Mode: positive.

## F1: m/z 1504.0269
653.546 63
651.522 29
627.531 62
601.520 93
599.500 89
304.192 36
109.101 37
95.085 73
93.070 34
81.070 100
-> Probably CL 76:9, C85H148O17P2, as [M+H]+. RT = 564 s CE 30.

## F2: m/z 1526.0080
927.508 18
925.491 10
873.456 9
653.546 23
599.506 21
304.219 24 C23H28+•
274.969 100 C3H10NaO9P2+
256.958 19 C3H8NaO8P2+
95.086 11 C7H11+
81.070 26 C6H9+
-> Tentatively the lipid CL 76:9 (C85H148O17P2, [M+Na]+). Another ion of the same compound would help confirm this. (p = 0.69). RT = 565 s CE 30.

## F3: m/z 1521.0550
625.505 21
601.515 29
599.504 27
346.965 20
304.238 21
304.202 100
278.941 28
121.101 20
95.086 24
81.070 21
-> Ion formula probably C85H152NO17P2+. RT = 565 s CE 30.

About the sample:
Organism: Homo sapiens
MS platform: Thermo Q Exactive HF hybrid Orbitrap
Treatment: fatty acid supplementation
Genotype: HADHA mutant
Material: iPSC-derived cardiomyocytes
Method: reversed phase C18, positive mode
Mass range: highmz
Time: 12 days
Study: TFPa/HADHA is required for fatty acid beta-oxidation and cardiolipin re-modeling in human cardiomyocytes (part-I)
